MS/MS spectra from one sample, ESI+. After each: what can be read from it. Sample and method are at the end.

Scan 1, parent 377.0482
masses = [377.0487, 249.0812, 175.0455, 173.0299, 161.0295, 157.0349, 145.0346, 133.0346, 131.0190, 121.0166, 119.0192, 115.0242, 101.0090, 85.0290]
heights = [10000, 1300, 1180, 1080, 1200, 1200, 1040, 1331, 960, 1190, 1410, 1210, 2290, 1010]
Fragments with one fitting formula: 85.0290 C4H5O2+. CE 27.5.

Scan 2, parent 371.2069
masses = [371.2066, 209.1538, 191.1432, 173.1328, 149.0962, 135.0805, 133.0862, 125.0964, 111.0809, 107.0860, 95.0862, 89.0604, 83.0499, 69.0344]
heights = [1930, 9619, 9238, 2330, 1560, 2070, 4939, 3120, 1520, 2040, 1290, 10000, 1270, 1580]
ion = ["C19H31O7+ (precursor)", "C13H21O2+ loss of C6H10O5", "C13H19O+ loss of C6H12O6", "C13H17+ loss of C6H14O7", "C10H13O+", "C9H11O+", "C6H13O3+", "C8H13O+", "C7H11O+", "C8H11+", "C7H11+", "C4H9O2+", "C5H7O+", "C4H5O+"]
Ion C19H31O7+, likely [M+H]+ of C19H30O7; structure open. Estimated probability 0.86. CE 27.5.

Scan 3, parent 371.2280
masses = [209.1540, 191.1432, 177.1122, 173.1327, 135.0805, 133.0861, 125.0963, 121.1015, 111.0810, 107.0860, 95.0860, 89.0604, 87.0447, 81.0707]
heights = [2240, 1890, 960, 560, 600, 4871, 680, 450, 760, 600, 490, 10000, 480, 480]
Ranked ion formulas (unconfirmed): C16H35O9+, score 0.86. If right, neutral C16H34O9, [M+H]+. Under C16H35O9+: main product ions: 209.1540 C13H21O2+, 191.1432 C13H19O+, 177.1122 C8H17O4+, 173.1327 C13H17+, 135.0805 C9H11O+, 133.0861 C6H13O3+, 125.0963 C8H13O+, 121.1015 C9H13+, 111.0810 C7H11O+, 107.0860 C8H11+, 95.0860 C7H11+, 89.0604 C4H9O2+, 87.0447 C4H7O2+, 81.0707 C6H9+. CE 27.5.

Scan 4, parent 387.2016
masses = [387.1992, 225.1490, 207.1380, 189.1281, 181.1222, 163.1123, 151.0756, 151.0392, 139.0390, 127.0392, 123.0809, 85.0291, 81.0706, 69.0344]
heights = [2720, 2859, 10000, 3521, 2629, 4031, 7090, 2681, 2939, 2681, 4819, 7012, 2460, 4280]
Losses from the precursor: C6H10O5 to 225.1490, C6H12O6 to 207.1380. Fragments with one fitting formula: 163.1123 C11H15O+, 151.0756 C9H11O2+, 139.0390 C7H7O3+, 127.0392 C6H7O3+, 123.0809 C8H11O+. CE 27.5.

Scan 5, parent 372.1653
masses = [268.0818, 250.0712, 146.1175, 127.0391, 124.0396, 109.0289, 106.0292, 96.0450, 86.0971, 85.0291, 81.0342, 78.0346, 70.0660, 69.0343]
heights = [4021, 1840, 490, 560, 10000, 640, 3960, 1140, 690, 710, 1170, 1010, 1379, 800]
ion = ["C12H14NO6+ loss of C5H12O2", "", "C7H16NO2+", "C6H7O3+", "C6H6NO2+", "C6H5O2+", "C6H4NO+", "C5H6NO+", "C5H12N+", "C4H5O2+", "C5H5O+", "C5H4N+", "C4H8N+", "C4H5O+"]
Best ion formula, uncertain: C17H26NO8+. Estimated probability 0.51. CE 27.5.

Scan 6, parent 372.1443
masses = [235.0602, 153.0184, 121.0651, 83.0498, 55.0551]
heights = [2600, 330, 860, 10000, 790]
ion = ["C12H11O5+ loss of C8H11NO", "", "C8H9O+", "C5H7O+", "C4H7+"]
Best ion formula, uncertain: C20H22NO6+. Estimated probability 0.89. CE 27.5.

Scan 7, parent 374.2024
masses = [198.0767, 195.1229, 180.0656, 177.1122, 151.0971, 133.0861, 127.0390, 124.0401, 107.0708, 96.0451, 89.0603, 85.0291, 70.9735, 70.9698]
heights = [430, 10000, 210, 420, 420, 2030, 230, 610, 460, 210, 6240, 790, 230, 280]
ion = ["C9H12NO4+ loss of C5H20O6", "C8H19O5+ loss of C6H13NO5", "", "C8H17O4+ loss of C6H15NO6", "C6H15O4+", "C6H13O3+", "", "", "C4H11O3+", "", "C4H9O2+", "C4H5O2+", "", ""]
[M+NH4]+ of C14H28O10; a weak lead is OCCOCCOCCOCCOC1OC(CO)C(O)C(O)C1O or something close to it. Likely class: Organooxygen compounds. Estimated probability 0.68. CE 27.5.
Possible structures for C14H28O10 [M+NH4]+ (probability): OCCOCCOCCOCCOC1OC(CO)C(O)C(O)C1O 0.68 | none of these 0.32

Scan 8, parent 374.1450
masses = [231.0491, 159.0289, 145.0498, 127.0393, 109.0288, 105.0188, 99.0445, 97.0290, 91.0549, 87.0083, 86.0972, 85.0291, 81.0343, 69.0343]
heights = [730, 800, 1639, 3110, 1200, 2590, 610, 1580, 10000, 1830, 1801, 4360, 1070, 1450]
ion = ["", "C6H7O5+", "C6H9O4+", "C6H7O3+", "C6H5O2+", "C3H5O4+", "C5H7O2+", "C5H5O2+", "C7H7+", "C3H3O3+", "", "C4H5O2+", "C5H5O+", "C4H5O+"]
[M+NH4]+ of C16H20O9; a weak lead is O=C(O)CC(=O)OCC1OC(OCc2ccccc2)C(O)C(O)C1O or something close to it. Likely class: Organooxygen compounds. Estimated probability 0.54. CE 27.5.
Possible structures for C16H20O9 [M+NH4]+ (probability): O=C(O)CC(=O)OCC1OC(OCc2ccccc2)C(O)C(O)C1O 0.54 | none of these 0.46

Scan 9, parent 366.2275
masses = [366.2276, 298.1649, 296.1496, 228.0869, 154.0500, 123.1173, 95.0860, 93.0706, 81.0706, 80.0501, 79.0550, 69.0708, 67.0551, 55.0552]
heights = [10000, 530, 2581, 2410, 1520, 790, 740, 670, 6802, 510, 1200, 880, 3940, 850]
ion = ["C20H32NO5+ (precursor)", "C15H24NO5+ loss of C5H8", "C15H22NO5+ loss of C5H10", "C10H14NO5+ loss of C10H18", "C7H8NO3+", "C9H15+", "C7H11+", "C7H9+", "C6H9+", "C5H6N+", "C6H7+", "C5H9+", "C5H7+", "C4H7+"]
Ion C20H32NO5+, likely [M+H]+ of C20H31NO5; structure open. Estimated probability 0.84. CE 27.5.

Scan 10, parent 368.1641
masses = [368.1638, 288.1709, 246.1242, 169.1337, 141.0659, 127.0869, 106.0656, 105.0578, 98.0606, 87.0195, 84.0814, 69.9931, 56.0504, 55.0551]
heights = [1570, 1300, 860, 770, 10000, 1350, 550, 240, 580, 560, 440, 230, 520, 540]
Ranked ion formulas (unconfirmed): C17H26N3O4S+, score 0.80. If right, neutral C17H25N3O4S, [M+H]+. Under C17H26N3O4S+: fragment formulas: 288.1709 C16H22N3O2+, 246.1242 C13H16N3O2+, 169.1337 C9H17N2O+, 141.0659 C6H9N2O2+, 127.0869 C6H11N2O+, 106.0656 C7H8N+, 98.0606 C5H8NO+, 87.0195 C2H3N2O2+, 84.0814 C5H10N+, 56.0504 C3H6N+, 55.0551 C4H7+. CE 27.5.

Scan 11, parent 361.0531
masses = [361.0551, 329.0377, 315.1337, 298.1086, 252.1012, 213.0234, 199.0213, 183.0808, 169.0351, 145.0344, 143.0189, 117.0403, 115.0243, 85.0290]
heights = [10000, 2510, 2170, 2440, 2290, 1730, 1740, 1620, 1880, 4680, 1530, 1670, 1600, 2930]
Fragments with one fitting formula: 85.0290 C4H5O2+. CE 27.5.

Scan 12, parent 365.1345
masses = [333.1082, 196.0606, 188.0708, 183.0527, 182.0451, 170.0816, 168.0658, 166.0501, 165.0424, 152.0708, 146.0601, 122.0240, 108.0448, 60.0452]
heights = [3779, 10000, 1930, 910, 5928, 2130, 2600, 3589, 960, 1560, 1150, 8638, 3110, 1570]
Losses from the precursor: CH4O to 333.1082. Ranked ion formulas (unconfirmed): C17H21N2O7+, score 0.80. If right, neutral C17H20N2O7, [M+H]+. Under C17H21N2O7+: peaks explained: 333.1082 C16H17N2O6+, 196.0606 C9H10NO4+, 188.0708 C11H10NO2+, 182.0451 C8H8NO4+, 170.0816 C8H12NO3+, 168.0658 C8H10NO3+, 166.0501 C8H8NO3+, 152.0708 C8H10NO2+, 146.0601 C9H8NO+, 122.0240 C6H4NO2+, 108.0448 C6H6NO+, 60.0452 C2H6NO+. CE 27.5.

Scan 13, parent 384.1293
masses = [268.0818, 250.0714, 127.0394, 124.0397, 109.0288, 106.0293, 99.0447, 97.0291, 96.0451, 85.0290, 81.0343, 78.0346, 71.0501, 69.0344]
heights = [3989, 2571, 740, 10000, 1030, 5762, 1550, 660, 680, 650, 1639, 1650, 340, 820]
ion = ["C12H14NO6+ loss of C5H8O3", "C12H12NO5+ loss of C5H10O4", "C6H7O3+", "C6H6NO2+", "C6H5O2+", "C6H4NO+", "C5H7O2+", "C5H5O2+", "C5H6NO+", "C4H5O2+", "C5H5O+", "C5H4N+", "", "C4H5O+"]
Best ion formula, uncertain: C17H22NO9+. Estimated probability 0.89. CE 27.5.

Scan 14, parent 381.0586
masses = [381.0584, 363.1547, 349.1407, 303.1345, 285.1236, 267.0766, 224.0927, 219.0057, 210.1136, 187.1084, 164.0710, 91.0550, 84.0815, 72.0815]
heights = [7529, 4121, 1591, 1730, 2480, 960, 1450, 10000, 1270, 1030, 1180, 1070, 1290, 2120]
Losses from the precursor: C6H10O5 to 219.0057. CE 27.5.

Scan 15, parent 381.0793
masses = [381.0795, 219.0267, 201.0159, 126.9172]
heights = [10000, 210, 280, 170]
ion = ["C15H18NaO10+ (precursor)", "C9H8NaO5+ loss of C6H10O5", "C9H6NaO4+ loss of C6H12O6", ""]
Best ion formula, uncertain: C15H18NaO10+. Estimated probability 0.83. CE 27.5.

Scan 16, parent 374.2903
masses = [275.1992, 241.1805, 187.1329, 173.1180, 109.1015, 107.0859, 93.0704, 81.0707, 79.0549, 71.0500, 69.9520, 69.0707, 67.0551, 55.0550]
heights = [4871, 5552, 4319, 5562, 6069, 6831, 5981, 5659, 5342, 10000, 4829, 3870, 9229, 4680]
ion = ["", "C14H25O3+ loss of C6H15NO2", "C10H19O3+ loss of C10H21NO2", "C9H17O3+", "C8H13+", "C8H11+", "C7H9+", "C6H9+", "C6H7+", "C4H7O+", "", "C5H9+", "C5H7+", "C4H7+"]
Ion C20H40NO5+, likely [M+NH4]+ of C20H36O5; structure open. Estimated probability 0.84. CE 27.5.

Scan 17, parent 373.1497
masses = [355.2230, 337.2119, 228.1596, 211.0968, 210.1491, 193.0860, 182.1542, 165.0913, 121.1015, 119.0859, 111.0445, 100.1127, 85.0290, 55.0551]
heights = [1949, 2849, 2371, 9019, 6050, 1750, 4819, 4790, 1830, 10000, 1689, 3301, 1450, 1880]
ion = ["", "", "", "C11H15O4+ loss of C6H10O5", "", "C11H13O3+ loss of C6H12O6", "", "C10H13O2+", "C9H13+", "C9H11+", "C6H7O2+", "", "C4H5O2+", "C4H7+"]
Best ion formula, uncertain: C17H25O9+. Estimated probability 0.86. CE 27.5.
Possible structures for C17H24O9 [M+H]+ (probability): CC(=O)C1=COC(OC2OC(CO)C(O)C(O)C2O)C2C(CO)=CCC12 0.20 | CCC1=CCC2C(C(=O)O)=COC(OC3OC(CO)C(O)C(O)C3O)C12 0.06 | none of these 0.74

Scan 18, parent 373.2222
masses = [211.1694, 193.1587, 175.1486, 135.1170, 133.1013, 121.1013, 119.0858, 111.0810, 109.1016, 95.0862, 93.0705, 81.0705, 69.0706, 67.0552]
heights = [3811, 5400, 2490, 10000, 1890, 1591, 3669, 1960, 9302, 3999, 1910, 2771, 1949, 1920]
ion = ["C13H23O2+ loss of C6H10O5", "C13H21O+ loss of C6H12O6", "C13H19+ loss of C6H14O7", "C10H15+", "C10H13+", "C9H13+", "C9H11+", "C7H11O+", "C8H13+", "C7H11+", "C7H9+", "C6H9+", "C5H9+", "C5H7+"]
Ion C19H33O7+, likely [M+H]+ of C19H32O7; structure open. Estimated probability 0.95. CE 27.5.
Possible structures for C19H32O7 [M+H]+ (probability): CC1=CC(=O)CC(C)(C)C1CCC(C)OC1OC(CO)C(O)C(O)C1O 0.12 | none of these 0.88

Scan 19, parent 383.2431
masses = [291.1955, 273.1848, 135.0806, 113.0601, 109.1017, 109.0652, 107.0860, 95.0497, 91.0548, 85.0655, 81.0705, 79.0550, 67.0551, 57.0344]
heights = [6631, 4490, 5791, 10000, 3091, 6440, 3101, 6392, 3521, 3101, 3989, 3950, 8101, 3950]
ion = ["C18H27O3+ loss of C3H8O3", "C18H25O2+ loss of C3H10O4", "C9H11O+", "C6H9O2+", "C8H13+", "C7H9O+", "C8H11+", "C6H7O+", "C7H7+", "C5H9O+", "C6H9+", "C6H7+", "C5H7+", "C3H5O+"]
Ion C21H35O6+, likely [M+H]+ of C21H34O6; structure open. Estimated probability 0.75. CE 27.5.

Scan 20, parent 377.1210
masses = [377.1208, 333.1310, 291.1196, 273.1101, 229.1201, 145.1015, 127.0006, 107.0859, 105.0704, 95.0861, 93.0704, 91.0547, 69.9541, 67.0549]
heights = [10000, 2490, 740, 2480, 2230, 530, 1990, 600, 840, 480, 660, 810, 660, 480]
Losses from the precursor: CO2 to 333.1310. Fragments with one fitting formula: 145.1015 C11H13+, 107.0859 C8H11+, 105.0704 C8H9+, 95.0861 C7H11+, 93.0704 C7H9+, 91.0547 C7H7+. Often a marker: 91.0547 (benzyl or tropylium); isomers are possible. CE 27.5.

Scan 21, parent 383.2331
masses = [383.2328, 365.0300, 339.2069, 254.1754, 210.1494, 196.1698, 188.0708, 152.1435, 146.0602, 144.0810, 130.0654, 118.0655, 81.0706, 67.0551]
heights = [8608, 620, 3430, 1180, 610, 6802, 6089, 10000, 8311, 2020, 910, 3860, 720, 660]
ion = ["C23H31N2O3+ (precursor)", "", "C21H27N2O2+ loss of C2H4O", "C14H24NO3+ loss of C9H7N", "C12H20NO2+ loss of C11H11NO", "C12H22NO+ loss of C11H9NO2", "C11H10NO2+ loss of C12H21NO", "C10H18N+", "C9H8NO+", "C10H10N+", "C9H8N+", "C8H8N+", "C6H9+", "C5H7+"]
Ion C23H31N2O3+, likely [M+H]+ of C23H30N2O3; structure open. Estimated probability 0.89. CE 27.5.

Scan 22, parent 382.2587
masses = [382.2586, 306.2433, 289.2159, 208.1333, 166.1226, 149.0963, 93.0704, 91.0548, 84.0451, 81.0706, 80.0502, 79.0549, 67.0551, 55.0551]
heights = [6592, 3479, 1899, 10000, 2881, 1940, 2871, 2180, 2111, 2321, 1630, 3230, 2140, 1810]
ion = ["C21H36NO5+ (precursor)", "C19H32NO2+ loss of C2H4O3", "C19H29O2+ loss of C2H7NO3", "C12H18NO2+ loss of C9H18O3", "C10H16NO+", "C10H13O+", "C7H9+", "C7H7+", "C4H6NO+", "C6H9+", "C5H6N+", "C6H7+", "C5H7+", "C4H7+"]
Best ion formula, uncertain: C21H36NO5+. Estimated probability 0.86. CE 27.5.

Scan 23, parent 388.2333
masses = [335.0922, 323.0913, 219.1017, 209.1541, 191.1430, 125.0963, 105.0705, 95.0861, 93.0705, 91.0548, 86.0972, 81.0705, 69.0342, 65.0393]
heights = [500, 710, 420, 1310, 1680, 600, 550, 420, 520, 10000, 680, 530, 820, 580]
ion = ["", "", "", "C13H21O2+ loss of C6H13NO5", "C13H19O+ loss of C6H15NO6", "C8H13O+", "C8H9+", "C7H11+", "C7H9+", "C7H7+", "", "C6H9+", "C4H5O+", "C5H5+"]
Best ion formula, uncertain: C19H34NO7+. Estimated probability 0.60. CE 27.5.

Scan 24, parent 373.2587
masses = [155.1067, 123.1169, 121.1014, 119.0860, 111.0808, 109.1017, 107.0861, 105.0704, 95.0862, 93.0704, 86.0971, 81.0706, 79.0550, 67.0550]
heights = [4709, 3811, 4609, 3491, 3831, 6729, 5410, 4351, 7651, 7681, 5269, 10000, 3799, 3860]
Fragments with one fitting formula: 155.1067 C9H15O2+, 123.1169 C9H15+, 121.1014 C9H13+, 119.0860 C9H11+, 111.0808 C7H11O+, 109.1017 C8H13+, 107.0861 C8H11+, 105.0704 C8H9+, 95.0862 C7H11+, 93.0704 C7H9+, 86.0971 C5H12N+. Often a marker: 86.0971 (leucine or isoleucine immonium); isomers are possible. CE 27.5.

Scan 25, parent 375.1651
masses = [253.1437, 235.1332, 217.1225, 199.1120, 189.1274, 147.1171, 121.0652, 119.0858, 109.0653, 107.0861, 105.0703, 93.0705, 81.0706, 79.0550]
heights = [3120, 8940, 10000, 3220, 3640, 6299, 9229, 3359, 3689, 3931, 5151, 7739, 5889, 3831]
ion = ["C14H21O4+ loss of C3H6O5", "C14H19O3+ loss of C3H8O6", "C14H17O2+ loss of C3H10O7", "C14H15O+ loss of C3H12O8", "C13H17O+ loss of C4H10O8", "C11H15+", "C8H9O+", "C9H11+", "C7H9O+", "C8H11+", "C8H9+", "C7H9+", "C6H9+", "C6H7+"]
[M+H]+ of C17H26O9; a weak lead is CC(CC=CCC(C)C(CC(=O)O)OC(=O)CC(=O)O)C(O)CC(=O)O or something close to it. Likely class: Carboxylic acids and derivatives. Estimated probability 0.60. CE 27.5.
Possible structures for C17H26O9 [M+H]+ (probability): CC(CC=CCC(C)C(CC(=O)O)OC(=O)CC(=O)O)C(O)CC(=O)O 0.60 | none of these 0.40

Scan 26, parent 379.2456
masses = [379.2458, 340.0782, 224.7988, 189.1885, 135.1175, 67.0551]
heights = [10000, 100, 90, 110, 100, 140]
[M+Na]+ of C20H36O5; a weak lead is PGF1alpha (LMFA03010137), CCCCCC(O)C=CC1C(O)CC(O)C1CCCCCCC(=O)O or something close to it. CE 27.5.

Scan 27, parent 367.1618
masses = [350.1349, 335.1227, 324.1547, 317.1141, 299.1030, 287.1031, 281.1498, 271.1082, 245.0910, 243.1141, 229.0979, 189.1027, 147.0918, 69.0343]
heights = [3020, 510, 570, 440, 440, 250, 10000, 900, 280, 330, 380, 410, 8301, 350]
Losses from the precursor: NH3 to 350.1349. Ranked ion formulas (unconfirmed): C16H23N4O6+, score 0.64. Under C16H23N4O6+: main product ions: 350.1349 C16H20N3O6+, 281.1498 C14H21N2O4+, 271.1082 C15H15N2O3+, 189.1027 C11H13N2O+, 147.0918 C9H11N2+. CE 27.5.

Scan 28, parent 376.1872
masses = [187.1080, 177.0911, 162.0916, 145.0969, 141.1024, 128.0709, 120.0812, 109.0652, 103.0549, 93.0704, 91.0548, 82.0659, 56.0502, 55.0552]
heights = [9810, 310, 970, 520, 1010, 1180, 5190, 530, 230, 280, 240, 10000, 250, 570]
Fragments with one fitting formula: 145.0969 C6H13N2O2+, 141.1024 C7H13N2O+, 128.0709 C6H10NO2+, 120.0812 C8H10N+, 109.0652 C7H9O+. Often a marker: 120.0812 (phenylalanine immonium); isomers are possible. CE 27.5.

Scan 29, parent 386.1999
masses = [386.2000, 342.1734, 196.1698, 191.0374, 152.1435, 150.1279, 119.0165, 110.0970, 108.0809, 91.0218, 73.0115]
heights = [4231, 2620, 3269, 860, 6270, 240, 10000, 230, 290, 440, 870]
ion = ["C19H32NO5S+ (precursor)", "C17H28NO4S+ loss of C2H4O", "C12H22NO+ loss of C7H10O4S", "C7H11O4S+ loss of C12H21NO", "C10H18N+", "", "C4H7O2S+", "", "", "C3H7OS+", "C3H5S+"]
Best ion formula, uncertain: C19H32NO5S+. Estimated probability 0.68. CE 27.5.

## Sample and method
Species named by the depositors: Calliandra haematocephala
Instrument: Q Exactive
Title: Reference metabolome of Calliandra haematocephala, several tissues, redundant spectra removed
